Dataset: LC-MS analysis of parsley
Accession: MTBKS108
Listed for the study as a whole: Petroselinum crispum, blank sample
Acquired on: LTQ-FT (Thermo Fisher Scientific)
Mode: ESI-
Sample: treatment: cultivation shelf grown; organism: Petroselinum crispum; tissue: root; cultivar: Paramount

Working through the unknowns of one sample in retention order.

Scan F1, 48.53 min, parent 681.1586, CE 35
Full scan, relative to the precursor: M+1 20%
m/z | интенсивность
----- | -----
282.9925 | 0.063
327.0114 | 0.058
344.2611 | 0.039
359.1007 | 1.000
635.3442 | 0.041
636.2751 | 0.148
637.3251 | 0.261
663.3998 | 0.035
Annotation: Ion formula probably C30H31O18-. What was isolated is the M+2 isotope of that ion.

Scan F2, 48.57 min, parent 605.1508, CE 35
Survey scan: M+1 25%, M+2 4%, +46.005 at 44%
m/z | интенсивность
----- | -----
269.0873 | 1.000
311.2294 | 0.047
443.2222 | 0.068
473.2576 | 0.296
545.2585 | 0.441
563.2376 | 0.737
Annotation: Ion formula C28H29O15-; adduct and structure open. A better scan would help confirm this. Much of the strong signal is not assigned to this ion.

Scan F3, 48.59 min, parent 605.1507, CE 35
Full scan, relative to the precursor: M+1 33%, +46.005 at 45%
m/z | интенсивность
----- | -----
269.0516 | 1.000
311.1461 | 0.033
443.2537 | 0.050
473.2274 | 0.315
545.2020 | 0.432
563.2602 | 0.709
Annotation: Ion formula C28H29O15-; adduct and structure open. A better scan would help confirm this. Much of the strong signal is not assigned to this ion.

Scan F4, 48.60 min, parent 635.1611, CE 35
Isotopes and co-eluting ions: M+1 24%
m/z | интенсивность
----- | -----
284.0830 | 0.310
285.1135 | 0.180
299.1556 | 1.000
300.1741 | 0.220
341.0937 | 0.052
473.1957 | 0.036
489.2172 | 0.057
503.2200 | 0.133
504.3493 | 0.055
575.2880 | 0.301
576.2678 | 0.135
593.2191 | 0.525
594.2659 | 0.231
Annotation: Ion formula probably C29H31O16-. A better scan would help confirm this. Much of the strong signal is not assigned to this ion.

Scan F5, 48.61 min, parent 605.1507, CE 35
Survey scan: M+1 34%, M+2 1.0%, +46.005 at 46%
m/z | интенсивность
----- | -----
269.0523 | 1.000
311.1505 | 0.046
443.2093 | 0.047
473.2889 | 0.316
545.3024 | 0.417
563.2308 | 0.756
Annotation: Ion formula C28H29O15-; adduct and structure open. A better scan would help confirm this. Much of the strong signal is not assigned to this ion.

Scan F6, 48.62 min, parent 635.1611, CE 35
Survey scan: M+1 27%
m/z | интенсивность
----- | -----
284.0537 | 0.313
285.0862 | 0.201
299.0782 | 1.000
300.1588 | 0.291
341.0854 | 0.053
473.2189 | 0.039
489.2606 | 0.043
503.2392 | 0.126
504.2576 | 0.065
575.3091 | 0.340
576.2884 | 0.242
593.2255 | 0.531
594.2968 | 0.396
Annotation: Ion formula C29H31O16-; adduct and structure open. Much of the strong signal is not assigned to this ion.

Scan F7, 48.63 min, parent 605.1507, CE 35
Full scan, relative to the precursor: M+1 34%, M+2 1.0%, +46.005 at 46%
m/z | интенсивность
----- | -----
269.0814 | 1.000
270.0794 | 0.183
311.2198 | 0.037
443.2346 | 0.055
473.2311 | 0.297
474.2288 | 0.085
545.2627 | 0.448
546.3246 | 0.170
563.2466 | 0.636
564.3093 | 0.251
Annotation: Ion formula C28H29O15-; adduct and structure open. A better scan would help confirm this. Much of the strong signal is not assigned to this ion.

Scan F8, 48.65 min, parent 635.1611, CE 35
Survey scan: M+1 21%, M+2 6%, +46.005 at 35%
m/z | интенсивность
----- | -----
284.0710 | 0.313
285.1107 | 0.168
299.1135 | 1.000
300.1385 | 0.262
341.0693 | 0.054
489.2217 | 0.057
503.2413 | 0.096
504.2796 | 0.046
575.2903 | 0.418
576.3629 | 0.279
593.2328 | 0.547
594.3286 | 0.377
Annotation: Ion formula probably C29H31O16-. A better scan would help confirm this.

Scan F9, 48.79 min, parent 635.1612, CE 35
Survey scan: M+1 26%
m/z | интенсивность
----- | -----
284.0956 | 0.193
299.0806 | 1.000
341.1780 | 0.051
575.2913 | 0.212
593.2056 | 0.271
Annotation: Ion formula probably C29H31O16-. A better scan would help confirm this. Much of the strong signal is not assigned to this ion.

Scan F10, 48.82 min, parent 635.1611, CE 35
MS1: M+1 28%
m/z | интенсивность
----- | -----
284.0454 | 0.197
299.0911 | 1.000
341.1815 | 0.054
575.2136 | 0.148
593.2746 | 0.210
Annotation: Ion formula probably C29H31O16-.

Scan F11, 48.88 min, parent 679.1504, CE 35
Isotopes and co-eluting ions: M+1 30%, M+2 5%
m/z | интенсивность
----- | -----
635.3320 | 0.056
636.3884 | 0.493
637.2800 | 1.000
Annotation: Ion formula C30H31O18-; adduct and structure open. A better scan would help confirm this. Much of the strong signal is not assigned to this ion.

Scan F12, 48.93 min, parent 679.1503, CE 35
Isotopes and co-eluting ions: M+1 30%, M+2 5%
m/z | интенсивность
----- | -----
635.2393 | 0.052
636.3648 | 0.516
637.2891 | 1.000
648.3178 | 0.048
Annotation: Ion formula C30H31O18-; adduct and structure open. A better scan would help confirm this. Much of the strong signal is not assigned to this ion.

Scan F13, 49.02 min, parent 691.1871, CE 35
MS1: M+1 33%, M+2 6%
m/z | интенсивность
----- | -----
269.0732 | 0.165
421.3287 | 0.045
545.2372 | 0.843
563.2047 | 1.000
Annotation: Ion formula probably C32H35O17-. A better scan would help confirm this. Much of the strong signal is not assigned to this ion.

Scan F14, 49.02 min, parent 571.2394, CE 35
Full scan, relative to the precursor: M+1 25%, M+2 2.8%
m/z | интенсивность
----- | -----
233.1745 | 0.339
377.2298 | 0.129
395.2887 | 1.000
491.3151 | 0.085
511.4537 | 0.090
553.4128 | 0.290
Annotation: No confident formula. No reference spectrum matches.

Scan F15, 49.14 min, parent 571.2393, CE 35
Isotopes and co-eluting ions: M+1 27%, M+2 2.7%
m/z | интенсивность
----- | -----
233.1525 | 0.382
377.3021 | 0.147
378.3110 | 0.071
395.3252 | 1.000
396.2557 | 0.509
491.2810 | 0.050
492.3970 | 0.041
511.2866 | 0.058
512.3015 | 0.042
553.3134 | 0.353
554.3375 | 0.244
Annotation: Formula candidates: C22H44N4O7PS2-, score 0.23. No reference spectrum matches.

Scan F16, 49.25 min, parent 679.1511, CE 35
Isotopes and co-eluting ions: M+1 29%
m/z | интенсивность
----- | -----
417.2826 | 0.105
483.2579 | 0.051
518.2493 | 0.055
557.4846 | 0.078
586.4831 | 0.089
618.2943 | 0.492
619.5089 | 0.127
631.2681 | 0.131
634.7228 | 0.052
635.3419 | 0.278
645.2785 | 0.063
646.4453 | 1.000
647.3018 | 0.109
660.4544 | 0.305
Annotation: Ion formula probably C30H31O18-. Much of the strong signal is not assigned to this ion.

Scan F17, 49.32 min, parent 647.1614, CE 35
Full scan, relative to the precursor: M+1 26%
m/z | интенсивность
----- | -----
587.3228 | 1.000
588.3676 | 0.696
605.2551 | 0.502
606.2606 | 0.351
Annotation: Ion formula C30H31O16-; adduct and structure open. A better scan would help confirm this. Much of the strong signal is not assigned to this ion.

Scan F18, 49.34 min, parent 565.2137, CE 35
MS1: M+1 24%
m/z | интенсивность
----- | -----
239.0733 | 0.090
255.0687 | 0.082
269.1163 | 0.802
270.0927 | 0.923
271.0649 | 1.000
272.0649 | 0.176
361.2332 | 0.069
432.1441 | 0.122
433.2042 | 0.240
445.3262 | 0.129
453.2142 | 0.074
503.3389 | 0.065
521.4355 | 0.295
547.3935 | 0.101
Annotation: No confident formula. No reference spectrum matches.

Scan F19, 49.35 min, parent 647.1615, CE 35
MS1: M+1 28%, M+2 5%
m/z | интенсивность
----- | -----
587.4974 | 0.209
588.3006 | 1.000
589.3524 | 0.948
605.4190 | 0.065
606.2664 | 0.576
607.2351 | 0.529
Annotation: Ion formula C30H31O16-; adduct and structure open. A better scan would help confirm this. Much of the strong signal is not assigned to this ion.

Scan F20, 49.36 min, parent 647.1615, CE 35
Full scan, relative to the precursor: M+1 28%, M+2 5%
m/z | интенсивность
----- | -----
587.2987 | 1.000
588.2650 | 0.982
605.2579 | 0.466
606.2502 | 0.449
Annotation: Ion formula C30H31O16-; adduct and structure open. A better scan would help confirm this. Much of the strong signal is not assigned to this ion.

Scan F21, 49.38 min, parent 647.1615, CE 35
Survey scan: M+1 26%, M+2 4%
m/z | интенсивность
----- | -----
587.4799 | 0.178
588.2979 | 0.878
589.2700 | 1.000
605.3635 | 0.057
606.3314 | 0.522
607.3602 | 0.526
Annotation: Ion formula C30H31O16-; adduct and structure open. A better scan would help confirm this. Much of the strong signal is not assigned to this ion.

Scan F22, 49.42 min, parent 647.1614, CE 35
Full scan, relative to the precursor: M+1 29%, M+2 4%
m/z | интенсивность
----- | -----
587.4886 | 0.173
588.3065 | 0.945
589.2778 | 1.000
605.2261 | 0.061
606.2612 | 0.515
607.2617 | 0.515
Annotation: Ion formula C30H31O16-; adduct and structure open. A better scan would help confirm this. Much of the strong signal is not assigned to this ion.

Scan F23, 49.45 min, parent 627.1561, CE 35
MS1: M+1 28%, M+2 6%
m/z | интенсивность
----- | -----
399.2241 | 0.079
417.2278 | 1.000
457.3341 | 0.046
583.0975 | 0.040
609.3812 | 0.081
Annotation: Ion formula probably C27H31O17-. This ion alone may not settle the call. Much of the strong signal is not assigned to this ion.

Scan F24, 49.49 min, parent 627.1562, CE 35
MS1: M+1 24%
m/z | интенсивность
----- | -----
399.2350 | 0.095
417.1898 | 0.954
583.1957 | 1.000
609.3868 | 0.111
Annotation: Ion formula probably C27H31O17-. This ion alone may not settle the call. Much of the strong signal is not assigned to this ion.

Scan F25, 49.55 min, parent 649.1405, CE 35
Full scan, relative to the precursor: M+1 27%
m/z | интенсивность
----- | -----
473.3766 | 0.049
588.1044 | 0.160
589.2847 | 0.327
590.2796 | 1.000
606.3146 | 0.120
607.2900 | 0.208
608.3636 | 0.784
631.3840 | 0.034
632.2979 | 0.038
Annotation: Ion formula probably C29H29O17-. A better scan would help confirm this. Much of the strong signal is not assigned to this ion.

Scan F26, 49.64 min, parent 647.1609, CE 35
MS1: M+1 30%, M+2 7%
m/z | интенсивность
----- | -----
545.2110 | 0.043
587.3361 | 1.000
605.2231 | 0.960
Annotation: Ion formula C30H31O16-; adduct and structure open. A better scan would help confirm this. Much of the strong signal is not assigned to this ion.

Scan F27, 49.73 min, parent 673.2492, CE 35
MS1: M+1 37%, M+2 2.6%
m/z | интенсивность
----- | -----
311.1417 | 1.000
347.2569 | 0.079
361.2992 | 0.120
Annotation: Ion formula C34H41O14-; adduct and structure open. A better scan would help confirm this.

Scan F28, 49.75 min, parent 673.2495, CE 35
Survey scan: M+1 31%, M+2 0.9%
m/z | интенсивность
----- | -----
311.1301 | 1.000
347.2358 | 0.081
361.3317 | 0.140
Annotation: Ion formula probably C34H41O14-. Estimated probability 0.64.
Fragment ions: m/z 311.1301 C19H19O4-

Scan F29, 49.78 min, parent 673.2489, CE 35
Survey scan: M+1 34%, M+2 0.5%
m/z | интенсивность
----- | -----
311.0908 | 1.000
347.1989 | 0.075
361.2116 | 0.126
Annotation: Ion formula C34H41O14-; adduct and structure open. A better scan would help confirm this.
